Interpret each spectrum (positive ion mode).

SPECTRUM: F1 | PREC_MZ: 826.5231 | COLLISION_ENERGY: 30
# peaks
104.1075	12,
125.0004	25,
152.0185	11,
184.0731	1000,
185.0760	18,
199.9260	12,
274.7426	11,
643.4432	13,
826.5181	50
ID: Best ion formula, uncertain: C44H77NO11P+. (p = 0.57). Retention time: 239 s.
Peaks: 184.0731 C5H15NO4P+; 826.5181 precursor

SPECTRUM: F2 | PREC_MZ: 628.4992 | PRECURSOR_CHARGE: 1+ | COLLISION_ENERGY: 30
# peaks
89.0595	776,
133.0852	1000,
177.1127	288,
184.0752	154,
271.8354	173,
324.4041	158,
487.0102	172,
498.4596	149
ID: [M+NH4]+ of C32H66O10; a weak lead is CCCCCCCCCCCCCCOCCOCCOCCOCCOCCOCCOCCOCCOCCO or something close to it. Likely class: Organooxygen compounds. (p = 0.62). Retention time: 239 s.
Peaks: 89.0595 C4H9O2+; 133.0852 C6H13O3+; 177.1127 C8H17O4+; 184.0752 C12H10NO+
Possible structures for C32H66O10 [M+NH4]+ (probability): CCCCCCCCCCCCCCOCCOCCOCCOCCOCCOCCOCCOCCOCCO, p=62%; not listed, p=38%

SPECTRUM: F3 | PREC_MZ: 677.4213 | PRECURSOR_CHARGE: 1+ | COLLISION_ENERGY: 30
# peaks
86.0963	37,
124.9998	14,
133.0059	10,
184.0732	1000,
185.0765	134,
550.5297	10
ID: Likely the lipid PC 26:3;O2 (C34H62NO10P, [M+H]+). What was isolated is the M+1 isotope of that ion. (p = 0.80). Retention time: 239 s.

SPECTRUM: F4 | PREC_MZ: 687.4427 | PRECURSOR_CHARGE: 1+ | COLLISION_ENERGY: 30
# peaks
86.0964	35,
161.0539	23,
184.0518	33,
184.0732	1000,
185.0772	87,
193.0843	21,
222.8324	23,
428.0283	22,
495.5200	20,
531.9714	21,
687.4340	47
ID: A weak lead: PS 30:2, C36H66NO10P, [M+H-H2O]+. What was isolated is the M+1 isotope of that ion. (p = 0.67). Retention time: 239 s.

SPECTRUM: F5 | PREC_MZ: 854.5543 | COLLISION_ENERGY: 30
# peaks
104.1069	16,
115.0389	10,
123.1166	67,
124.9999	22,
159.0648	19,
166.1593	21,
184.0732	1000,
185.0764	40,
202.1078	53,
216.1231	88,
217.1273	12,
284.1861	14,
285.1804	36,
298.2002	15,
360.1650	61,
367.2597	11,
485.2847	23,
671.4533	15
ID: Best ion formula, uncertain: C46H81NO11P+. (p = 0.72) The spectrum may be mixed. Retention time: 240 s.
Peaks: 123.1166 C9H15+; 184.0732 C5H15NO4P+; 202.1078 C9H16NO4+; 216.1231 C10H18NO4+; 360.1650 C16H26NO8+

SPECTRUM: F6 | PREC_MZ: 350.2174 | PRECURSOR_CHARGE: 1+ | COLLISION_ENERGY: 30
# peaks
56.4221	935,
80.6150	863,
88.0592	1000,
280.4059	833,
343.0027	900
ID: Best ion formula, uncertain: C16H32NO7+. A better scan would help confirm this. Much of the strong signal is not assigned to this ion. Retention time: 240 s.

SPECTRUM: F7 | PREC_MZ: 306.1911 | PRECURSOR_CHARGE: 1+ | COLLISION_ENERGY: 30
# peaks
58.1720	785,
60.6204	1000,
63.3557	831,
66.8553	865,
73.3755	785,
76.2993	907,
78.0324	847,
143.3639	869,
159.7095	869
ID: Composition C14H28NO6+; not identified further. A better scan would help confirm this. Much of the strong signal is not assigned to this ion. Retention time: 240 s.

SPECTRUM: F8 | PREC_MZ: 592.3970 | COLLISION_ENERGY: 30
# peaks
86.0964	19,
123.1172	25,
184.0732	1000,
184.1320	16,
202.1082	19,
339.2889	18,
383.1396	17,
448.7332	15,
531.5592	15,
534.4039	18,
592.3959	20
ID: Likely the lipid PC 22:1 (C30H58NO8P, [M+H]+). (p = 0.84). Retention time: 240 s.
Peaks: 184.0732 C5H15NO4P+; 592.3959 precursor

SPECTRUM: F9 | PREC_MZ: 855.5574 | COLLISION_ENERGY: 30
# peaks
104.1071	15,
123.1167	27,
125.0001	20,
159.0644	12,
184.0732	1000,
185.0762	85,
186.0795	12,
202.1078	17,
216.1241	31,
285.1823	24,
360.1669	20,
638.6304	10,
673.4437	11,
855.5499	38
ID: Best ion formula, uncertain: C46H81NO11P+. What was isolated is the M+1 isotope of that ion. (p = 0.70). Retention time: 240 s.

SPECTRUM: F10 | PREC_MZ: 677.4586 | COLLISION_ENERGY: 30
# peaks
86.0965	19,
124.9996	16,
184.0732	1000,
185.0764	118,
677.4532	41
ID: Likely the lipid PS O-29:2 (C35H66NO9P, [M+H]+). What was isolated is the M+1 isotope of that ion. (p = 0.81) The spectrum may be mixed. Retention time: 240 s.

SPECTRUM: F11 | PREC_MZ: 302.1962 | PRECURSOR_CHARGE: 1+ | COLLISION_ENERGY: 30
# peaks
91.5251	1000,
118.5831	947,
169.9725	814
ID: Composition C15H28NO5+; not identified further. A better scan would help confirm this. Much of the strong signal is not assigned to this ion. Retention time: 241 s.

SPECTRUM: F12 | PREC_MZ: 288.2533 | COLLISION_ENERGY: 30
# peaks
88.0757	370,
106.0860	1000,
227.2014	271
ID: Lauryl diethanolamide, CCCCCCCCCCCC(=O)N(CCO)CCO or a close isomer (C16H33NO3, [M+H]+). (p = 0.99) The spectrum may be mixed. Retention time: 241 s.
Peaks: 88.0757 C4H10NO+; 106.0860 C4H12NO2+ (C12H22O lost)
Possible structures for C16H33NO3 [M+H]+ (probability): Lauryl diethanolamide, CCCCCCCCCCCC(=O)N(CCO)CCO, p=16%; not listed, p=84%

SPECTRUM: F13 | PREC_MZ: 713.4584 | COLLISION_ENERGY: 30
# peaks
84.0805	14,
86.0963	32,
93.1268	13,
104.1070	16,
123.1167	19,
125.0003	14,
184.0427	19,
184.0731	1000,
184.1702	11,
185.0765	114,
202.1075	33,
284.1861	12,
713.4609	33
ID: A weak lead: PS O-32:5, C38H66NO9P, [M+H]+. What was isolated is the M+1 isotope of that ion. (p = 0.60). Retention time: 241 s.

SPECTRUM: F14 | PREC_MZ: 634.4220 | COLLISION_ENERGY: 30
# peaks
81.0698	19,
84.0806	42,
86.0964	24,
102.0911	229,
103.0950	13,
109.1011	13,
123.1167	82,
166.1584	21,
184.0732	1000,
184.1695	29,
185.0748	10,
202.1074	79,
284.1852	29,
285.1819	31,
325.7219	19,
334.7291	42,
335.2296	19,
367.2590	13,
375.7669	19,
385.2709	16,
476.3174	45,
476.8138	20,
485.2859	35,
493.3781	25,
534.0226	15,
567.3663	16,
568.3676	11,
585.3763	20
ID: Fragments with one fitting formula: 123.1167 C9H15+, 102.0911 C5H12NO+. The spectrum may be mixed. Retention time: 241 s.

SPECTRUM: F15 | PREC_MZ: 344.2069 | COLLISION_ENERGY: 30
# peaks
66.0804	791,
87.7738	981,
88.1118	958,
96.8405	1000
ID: Best ion formula, uncertain: C17H30NO6+. This ion alone may not settle the call. Much of the strong signal is not assigned to this ion. The spectrum may be mixed. Retention time: 241 s.

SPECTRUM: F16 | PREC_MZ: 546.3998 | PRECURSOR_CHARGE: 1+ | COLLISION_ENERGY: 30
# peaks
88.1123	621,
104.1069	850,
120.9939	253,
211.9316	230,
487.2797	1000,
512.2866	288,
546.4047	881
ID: Fragments with one fitting formula: 104.1069 C5H14NO+, 88.1123 C5H14N+. Commonly read as 104.1069 (choline), though other structures fit. Retention time: 241 s.

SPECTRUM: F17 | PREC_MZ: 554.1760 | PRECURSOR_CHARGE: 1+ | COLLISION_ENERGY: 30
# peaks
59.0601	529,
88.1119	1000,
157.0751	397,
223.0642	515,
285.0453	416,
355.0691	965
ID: Likely siloxane background ion. (p = 0.95) The spectrum may be mixed. Retention time: 242 s.

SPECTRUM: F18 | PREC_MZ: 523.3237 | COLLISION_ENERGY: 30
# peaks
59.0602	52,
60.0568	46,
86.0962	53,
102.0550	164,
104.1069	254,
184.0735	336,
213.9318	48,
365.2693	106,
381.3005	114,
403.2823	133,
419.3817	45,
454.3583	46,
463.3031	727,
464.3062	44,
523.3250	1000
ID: Neutral losses: C2H4O2 to 463.3031. Fragments with one fitting formula: 104.1069 C5H14NO+, 102.0550 C4H8NO2+, 86.0962 C5H12N+, 59.0602 C2H7N2+. Commonly read as 104.1069 (choline), though other structures fit. Retention time: 242 s.

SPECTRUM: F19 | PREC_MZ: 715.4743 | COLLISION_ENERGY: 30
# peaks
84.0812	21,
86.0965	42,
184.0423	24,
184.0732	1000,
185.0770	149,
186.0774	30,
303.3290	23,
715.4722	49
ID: Best ion formula, uncertain: C38H69NO9P+. Likely class: Glycerophospholipids. What was isolated is the M+1 isotope of that ion. (p = 0.86). Retention time: 242 s.

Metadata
Source: Caenorhabditis elegans
Instrument: Thermo Orbitrap ID-X Tribrid
Method: positive mode lipidomics, C18
Medium: NGM plates with OP50, 51 mM NaCl
Time: day 1 adult
Genotype: osm-8(dr170) mutant
Material: whole worms (day 1 adults)
Sample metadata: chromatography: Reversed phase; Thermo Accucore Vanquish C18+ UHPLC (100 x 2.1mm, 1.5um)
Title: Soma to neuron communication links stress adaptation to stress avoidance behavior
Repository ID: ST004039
